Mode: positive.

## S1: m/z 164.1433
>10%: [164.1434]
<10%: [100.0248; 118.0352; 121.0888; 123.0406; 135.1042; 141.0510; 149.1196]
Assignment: Ion formula probably C11H18N+. RT = 5.6 min CE 35.

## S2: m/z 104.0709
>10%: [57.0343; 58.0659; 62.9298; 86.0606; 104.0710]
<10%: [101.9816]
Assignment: Likely 3-aminoisobutanoic acid, CC(CN)C(=O)O (C4H9NO2, [M+H]+). RT = 5.6 min CE 35.
Candidates for C4H9NO2 [M+H]+, with the chance of each: 80% 3-aminoisobutanoic acid, CC(CN)C(=O)O; 20% other
Annotated peaks: 57.0343 = C3H5O+; 58.0659 = C3H8N+; 86.0606 = C4H8NO+; 104.0710 = precursor

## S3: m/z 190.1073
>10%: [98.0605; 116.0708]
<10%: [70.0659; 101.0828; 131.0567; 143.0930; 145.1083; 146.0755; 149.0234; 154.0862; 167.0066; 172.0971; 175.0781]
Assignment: Formula candidates: C8H16NO4+ (score 0.95, explains 53%). The first would be C8H15NO4 as [M+H]+. Under C8H16NO4+: fragments: 116.0708 C5H10NO2+, 98.0605 C5H8NO+, 70.0659 C4H8N+. RT = 5.6 min CE 35.

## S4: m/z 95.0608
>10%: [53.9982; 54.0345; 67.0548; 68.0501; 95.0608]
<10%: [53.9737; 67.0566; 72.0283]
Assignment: Precursor loses HCN to 68.0501. Low-mass fragments fit 68.0501 C4H6N+, 67.0548 C5H7+. RT = 5.6 min CE 35.

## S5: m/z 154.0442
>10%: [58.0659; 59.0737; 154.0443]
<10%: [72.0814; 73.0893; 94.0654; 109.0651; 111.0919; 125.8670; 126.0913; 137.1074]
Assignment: Low-mass fragments fit 109.0651 C7H9O+, 94.0654 C6H8N+. The spectrum may be mixed. RT = 5.6 min CE 35.

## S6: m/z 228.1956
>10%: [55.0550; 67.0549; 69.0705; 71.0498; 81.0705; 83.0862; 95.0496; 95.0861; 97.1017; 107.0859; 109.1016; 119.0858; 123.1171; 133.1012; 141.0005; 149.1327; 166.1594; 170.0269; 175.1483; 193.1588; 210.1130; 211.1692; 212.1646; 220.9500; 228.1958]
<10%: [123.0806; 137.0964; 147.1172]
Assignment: Ion C13H26NO2+, likely [M+H]+ of C13H25NO2; structure open. RT = 5.6 min CE 35.
Candidates for C13H25NO2 [M+H]+, with the chance of each: 33% 13-aminotridec-8-enoic acid, NCCCCC=CCCCCCCC(=O)O; 67% other
Annotated peaks: 55.0550 = C4H7+; 67.0549 = C5H7+; 69.0705 = C5H9+; 71.0498 = C4H7O+; 81.0705 = C6H9+; 83.0862 = C6H11+; 95.0496 = C6H7O+; 95.0861 = C7H11+; 97.1017 = C7H13+; 107.0859 = C8H11+; 109.1016 = C8H13+; 119.0858 = C9H11+; 123.0806 = C8H11O+; 123.1171 = C9H15+; 133.1012 = C10H13+; 147.1172 = C11H15+; 149.1327 = C11H17+; 166.1594 = C11H20N+; 175.1483 = C13H19+; 193.1588 = C13H21O+; 211.1692 = C13H23O2+; 212.1646 = C12H22NO2+; 228.1958 = precursor

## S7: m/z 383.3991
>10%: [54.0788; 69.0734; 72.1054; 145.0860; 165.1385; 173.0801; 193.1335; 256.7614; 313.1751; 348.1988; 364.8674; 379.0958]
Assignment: Formula candidates: C24H51N2O+ (score 0.23, explains 19%). Low-mass fragments fit 145.0860 C7H13O3+. RT = 5.7 min CE 35.

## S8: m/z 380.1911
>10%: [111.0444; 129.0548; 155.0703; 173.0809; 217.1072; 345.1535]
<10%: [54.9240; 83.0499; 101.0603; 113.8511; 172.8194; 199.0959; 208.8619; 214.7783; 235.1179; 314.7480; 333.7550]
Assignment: Tentatively O=C(O)CCCCC(=O)OCCOCCOC(=O)CCCCC(=O)O (C16H26O9, [M+NH4]+). RT = 5.7 min CE 35.
Candidates for C16H26O9 [M+NH4]+, with the chance of each: 56% O=C(O)CCCCC(=O)OCCOCCOC(=O)CCCCC(=O)O; 44% other
Annotated peaks: 83.0499 = C5H7O+; 101.0603 = C5H9O2+; 111.0444 = C6H7O2+; 129.0548 = C6H9O3+; 155.0703 = C8H11O3+; 173.0809 = C8H13O4+; 217.1072 = C10H17O5+; 235.1179 = C10H19O6+

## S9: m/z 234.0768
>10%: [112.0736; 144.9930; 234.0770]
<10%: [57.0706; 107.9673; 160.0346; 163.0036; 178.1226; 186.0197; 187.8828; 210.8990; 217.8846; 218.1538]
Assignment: Tentatively C[N+](C)(CCO)CCCS(=O)(=O)[O-] (C7H17NO4S, [M+Na]+). RT = 5.7 min CE 35.
Candidates for C7H17NO4S [M+Na]+, with the chance of each: 54% C[N+](C)(CCO)CCCS(=O)(=O)[O-]; 46% other
Annotated peaks: 112.0736 = C4H11NNaO+; 144.9930 = C3H6NaO3S+; 163.0036 = C3H8NaO4S+; 234.0770 = precursor

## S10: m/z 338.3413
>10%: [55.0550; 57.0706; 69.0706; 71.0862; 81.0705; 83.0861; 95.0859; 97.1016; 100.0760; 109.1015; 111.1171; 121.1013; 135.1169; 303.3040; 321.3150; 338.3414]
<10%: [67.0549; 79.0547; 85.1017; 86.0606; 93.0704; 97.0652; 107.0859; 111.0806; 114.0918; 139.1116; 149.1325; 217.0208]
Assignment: Ion C22H44NO+, likely [M+H]+ of C22H43NO; structure open. RT = 5.8 min CE 35.
Annotated peaks: 55.0550 = C4H7+; 57.0706 = C4H9+; 67.0549 = C5H7+; 69.0706 = C5H9+; 71.0862 = C5H11+; 79.0547 = C6H7+; 81.0705 = C6H9+; 83.0861 = C6H11+; 85.1017 = C6H13+; 86.0606 = C4H8NO+; 93.0704 = C7H9+; 95.0859 = C7H11+; 97.0652 = C6H9O+; 97.1016 = C7H13+; 100.0760 = C5H10NO+; 107.0859 = C8H11+; 109.1015 = C8H13+; 111.0806 = C7H11O+; 111.1171 = C8H15+; 114.0918 = C6H12NO+; 121.1013 = C9H13+; 135.1169 = C10H15+; 139.1116 = C9H15O+; 149.1325 = C11H17+; 321.3150 = C22H41O+; 338.3414 = precursor

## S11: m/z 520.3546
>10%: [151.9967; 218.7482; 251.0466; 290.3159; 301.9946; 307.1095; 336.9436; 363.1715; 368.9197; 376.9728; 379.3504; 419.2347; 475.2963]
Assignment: Ion C30H51NO4P+, likely [M+NH4]+ of C30H47O4P; structure open. RT = 5.8 min CE 35.

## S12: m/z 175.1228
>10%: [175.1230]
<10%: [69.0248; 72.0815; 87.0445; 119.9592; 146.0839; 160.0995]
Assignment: Ion formula probably C11H15N2+. RT = 5.8 min CE 35.
Annotated peaks: 72.0815 = C4H10N+; 146.0839 = C9H10N2+•; 160.0995 = C10H12N2+•; 175.1230 = precursor

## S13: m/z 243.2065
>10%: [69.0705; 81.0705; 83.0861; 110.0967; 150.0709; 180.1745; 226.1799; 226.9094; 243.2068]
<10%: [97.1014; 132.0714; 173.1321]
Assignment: Ion C13H27N2O2+, likely [M+H]+ of C13H26N2O2; structure open. RT = 5.8 min CE 35.
Candidates for C13H26N2O2 [M+H]+, with the chance of each: 20% tridecanediamide, NC(=O)CCCCCCCCCCCC(N)=O; 80% other
Annotated peaks: 69.0705 = C5H9+; 81.0705 = C6H9+; 83.0861 = C6H11+; 97.1014 = C7H13+; 110.0967 = C7H12N+; 180.1745 = C12H22N+; 226.1799 = C13H24NO2+; 243.2068 = precursor

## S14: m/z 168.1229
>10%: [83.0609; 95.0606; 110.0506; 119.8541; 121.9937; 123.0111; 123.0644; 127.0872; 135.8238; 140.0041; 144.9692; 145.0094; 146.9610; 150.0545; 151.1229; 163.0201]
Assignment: Ion formula probably C6H18NO4+. The call may need more than this one scan. Some main peaks are unassigned, so the spectrum may be mixed. RT = 5.8 min CE 35.

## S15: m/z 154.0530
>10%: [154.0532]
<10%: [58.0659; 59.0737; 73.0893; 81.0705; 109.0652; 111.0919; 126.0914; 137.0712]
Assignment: Low-mass fragments fit 81.0705 C6H9+. RT = 5.9 min CE 35.

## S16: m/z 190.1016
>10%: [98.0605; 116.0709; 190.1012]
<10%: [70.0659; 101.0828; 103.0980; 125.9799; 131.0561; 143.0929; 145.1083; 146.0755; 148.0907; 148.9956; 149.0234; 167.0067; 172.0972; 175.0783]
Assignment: Low-mass fragments fit 98.0605 C5H8NO+. RT = 5.9 min CE 35.

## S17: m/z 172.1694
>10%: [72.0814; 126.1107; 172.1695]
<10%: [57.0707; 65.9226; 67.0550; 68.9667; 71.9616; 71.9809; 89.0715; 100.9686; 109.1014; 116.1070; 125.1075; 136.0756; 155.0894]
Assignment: Ion C10H22NO+, likely [M+H]+ of C10H21NO; structure open. The spectrum may be mixed. RT = 5.9 min CE 35.

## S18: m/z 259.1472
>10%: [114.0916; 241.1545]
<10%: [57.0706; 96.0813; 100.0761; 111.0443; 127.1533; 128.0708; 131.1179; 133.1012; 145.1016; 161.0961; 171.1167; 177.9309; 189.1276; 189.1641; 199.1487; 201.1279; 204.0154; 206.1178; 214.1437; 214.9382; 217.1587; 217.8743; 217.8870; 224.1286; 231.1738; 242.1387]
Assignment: Formula candidates: C12H23N2O2S+ (score 0.36, explains 46%). Low-mass fragments fit 114.0916 C6H12NO+, 96.0813 C6H10N+. RT = 6.0 min CE 35.

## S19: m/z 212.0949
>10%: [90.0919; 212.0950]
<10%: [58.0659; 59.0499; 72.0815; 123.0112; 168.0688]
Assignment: Composition C7H18NO4S+; not identified further. RT = 6.0 min CE 35.
Candidates for C7H17NO4S [M+H]+, with the chance of each: 30% C[N+](C)(CCO)CCCS(=O)(=O)[O-]; 70% other
Annotated peaks: 58.0659 = C3H8N+; 59.0499 = C3H7O+; 72.0815 = C4H10N+; 90.0919 = C4H12NO+; 123.0112 = C3H7O3S+; 168.0688 = C5H14NO3S+; 212.0950 = precursor

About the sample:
Instrument: Q Exactive
Preparation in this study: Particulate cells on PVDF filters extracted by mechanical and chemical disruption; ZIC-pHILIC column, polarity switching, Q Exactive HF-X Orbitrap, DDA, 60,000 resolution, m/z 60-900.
Setting: Puget Sound seawater, 8 m depth, summer
Time: 6 hours
Treatment: 13C7,15N-labelled homarine
Method: HILIC positive mode DDA
Dose: 90 nM
Latitude and longitude as deposited: 48.15 N, 123.01 W
Material: marine particulate matter on filter
Dataset: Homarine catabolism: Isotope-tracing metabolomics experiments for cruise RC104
